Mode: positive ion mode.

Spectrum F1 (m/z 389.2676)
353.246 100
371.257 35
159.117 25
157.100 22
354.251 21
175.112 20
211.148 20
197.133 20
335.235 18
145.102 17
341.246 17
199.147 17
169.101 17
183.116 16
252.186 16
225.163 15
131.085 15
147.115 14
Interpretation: Likely CC(CCC(=O)O)C1CCC2C3C(O)C(O)C4CC(O)CCC4(C)C3CC(O)C12C or a close isomer (C24H40O6, [M+H-2H2O]+). Class: Steroids and steroid derivatives. Elutes at 255 s.
Candidates, with the chance of each: 3beta,7alpha,12alpha-Trihydroxychol-5-en-24-oic Acid, CC(CCC(=O)O)C1CCC2C3C(O)C=C4CC(O)CCC4(C)C3CC(O)C12C as [M+H-H2O]+ 0.11; CC(CCC(=O)O)C1CCC2C3C(O)C(O)C4CC(O)CCC4(C)C3CC(O)C12C as [M+H-2H2O]+ 0.05; CC(CCC(=O)O)C1CCC2C3C(=O)C(O)C4CC(O)CCC4(C)C3CCC12C as [M+H-H2O]+ 0.04; not listed 0.80

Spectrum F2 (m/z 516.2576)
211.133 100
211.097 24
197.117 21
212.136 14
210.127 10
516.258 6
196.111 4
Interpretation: Ion formula probably C28H38NO8+. A better scan would help confirm this. Elutes at 262 s.

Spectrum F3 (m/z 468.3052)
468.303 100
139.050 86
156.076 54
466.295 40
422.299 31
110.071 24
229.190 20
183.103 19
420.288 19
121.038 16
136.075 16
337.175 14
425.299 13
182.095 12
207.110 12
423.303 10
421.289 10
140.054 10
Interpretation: Ion formula probably C24H42N3O6+. A better scan would help confirm this. Elutes at 239 s.

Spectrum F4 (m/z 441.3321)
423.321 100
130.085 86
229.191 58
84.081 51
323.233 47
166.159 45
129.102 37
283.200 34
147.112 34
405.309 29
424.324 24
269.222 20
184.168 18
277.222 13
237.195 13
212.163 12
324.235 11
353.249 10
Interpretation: Ion formula probably C24H45N2O5+. Class: Carboxylic acids and derivatives. Elutes at 276 s.

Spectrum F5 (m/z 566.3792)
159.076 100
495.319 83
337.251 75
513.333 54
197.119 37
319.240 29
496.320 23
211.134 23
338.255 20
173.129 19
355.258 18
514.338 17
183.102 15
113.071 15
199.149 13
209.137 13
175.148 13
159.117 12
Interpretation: Ion C30H52N3O7+, likely [M+H]+ of C30H51N3O7; structure open. Class: Steroids and steroid derivatives. Elutes at 252 s.

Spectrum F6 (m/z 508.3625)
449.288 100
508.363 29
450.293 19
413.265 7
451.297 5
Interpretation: Ion formula probably C29H50NO6+. A better scan would help confirm this. Elutes at 242 s.

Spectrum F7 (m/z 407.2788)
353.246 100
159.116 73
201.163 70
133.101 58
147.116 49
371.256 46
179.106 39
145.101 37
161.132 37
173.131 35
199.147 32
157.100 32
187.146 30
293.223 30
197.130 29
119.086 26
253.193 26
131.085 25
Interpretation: Peaks explained: 353.246 C24H33O2+, 159.116 C12H15+. Ion C24H39O5+, likely [M+H]+ of C24H38O5; structure open. Class: Steroids and steroid derivatives. Elutes at 261 s.

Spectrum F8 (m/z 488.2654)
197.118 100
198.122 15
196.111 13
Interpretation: Ion formula probably C27H38NO7+. A better scan would help confirm this. Elutes at 279 s.

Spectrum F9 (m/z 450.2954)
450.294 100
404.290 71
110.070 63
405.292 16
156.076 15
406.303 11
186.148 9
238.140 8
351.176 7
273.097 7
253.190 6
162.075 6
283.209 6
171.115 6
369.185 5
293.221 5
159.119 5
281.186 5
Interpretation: Ion formula probably C24H40N3O5+. A better scan would help confirm this. Elutes at 245 s.

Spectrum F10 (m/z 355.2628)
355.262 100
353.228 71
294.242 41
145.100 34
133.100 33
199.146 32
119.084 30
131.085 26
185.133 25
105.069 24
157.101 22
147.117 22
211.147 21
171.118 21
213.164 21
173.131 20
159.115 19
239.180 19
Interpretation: Fragments: 199.146 C15H19+, 185.133 C14H17+, 145.100 C11H13+, 133.100 C10H13+, 131.085 C10H11+, 119.084 C9H11+. Ion C24H35O2+, likely [M+H-2H2O]+ of C24H38O4; structure open. Class: Steroids and steroid derivatives. Elutes at 279 s.
Candidates for C24H38O4 [M+H-2H2O]+, with the chance of each: Apocholic acid, CC(CCC(=O)O)C1CCC2=C3CCC4CC(O)CCC4(C)C3CC(O)C21C 0.30; CC(CCC(=O)O)C1CCC2C3C(O)CC4CCC=CC4(C)C3CC(O)C12C 0.15; 7alpha-hydroxy-3-oxo-5beta-cholan-24-oate, CC(CCC(=O)O)C1CCC2C3C(O)CC4CC(=O)CCC4(C)C3CCC12C 0.08; not listed 0.47

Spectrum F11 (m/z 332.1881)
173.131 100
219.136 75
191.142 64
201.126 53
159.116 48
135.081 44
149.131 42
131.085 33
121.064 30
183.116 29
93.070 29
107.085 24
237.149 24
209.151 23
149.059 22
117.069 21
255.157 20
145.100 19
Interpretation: Ion formula probably C16H30NO4S+. A better scan would help confirm this. Elutes at 245 s.

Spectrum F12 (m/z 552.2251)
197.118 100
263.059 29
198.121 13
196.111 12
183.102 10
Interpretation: Ion formula probably C23H38NO14+. A better scan would help confirm this. Elutes at 245 s.

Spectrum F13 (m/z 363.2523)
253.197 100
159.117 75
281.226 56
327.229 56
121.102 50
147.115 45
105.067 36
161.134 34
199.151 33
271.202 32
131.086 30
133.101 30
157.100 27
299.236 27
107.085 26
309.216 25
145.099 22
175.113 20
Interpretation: Ion formula probably C22H35O4+. A better scan would help confirm this. Elutes at 268 s.
Candidates, with the chance of each: Dinorhyocholic acid, CC(C(=O)O)C1CCC2C3C(O)C(O)C4CC(O)CCC4(C)C3CCC12C as [M+H-H2O]+ 0.05; CC1C(=O)OC2CC3C4CCC5CC(O)C(O)CC5(C)C4CCC3(C)C21 as [M+H]+ 0.04; CC(C(=O)O)C1CCC2C3CCC4CC(O)CCC4(C)C3C(=O)CC12C as [M+H]+ 0.03; Dinoravicholic acid, CC(C(=O)O)C1C(O)CC2C3C(O)CC4CC(O)CCC4(C)C3CCC21C as [M+H-H2O]+ 0.03; not listed 0.85

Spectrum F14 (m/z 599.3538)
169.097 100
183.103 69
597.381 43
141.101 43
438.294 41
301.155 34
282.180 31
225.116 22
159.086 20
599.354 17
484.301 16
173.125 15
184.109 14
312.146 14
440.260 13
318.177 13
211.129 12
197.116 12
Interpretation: Ion C31H47N6O6+, likely [M+H]+ of C31H46N6O6; structure open. Class: Polypeptides. A better scan would help confirm this. Elutes at 242 s.

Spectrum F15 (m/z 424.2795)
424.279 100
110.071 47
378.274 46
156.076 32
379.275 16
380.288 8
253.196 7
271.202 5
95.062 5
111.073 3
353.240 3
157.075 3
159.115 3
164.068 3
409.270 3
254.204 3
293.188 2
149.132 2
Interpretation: Ion C22H38N3O5+, likely [M+H]+ of C22H37N3O5; structure open. Class: Carboxylic acids and derivatives. Elutes at 241 s.
Candidates for C22H37N3O5 [M+H]+, with the chance of each: O=C(O)CCCCCCCCCCCCCCC(=O)NC(Cc1cnc[nH]1)C(=O)O (in silico) 0.20; not listed 0.80

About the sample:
Species: Mus musculus
MS platform: impact
Run details: health: healthy; material: caecum tissue; extract: methanol-water (1:1); method: C18 RP-UHPLC, Bruker Maxis Impact, positive ESI
Title: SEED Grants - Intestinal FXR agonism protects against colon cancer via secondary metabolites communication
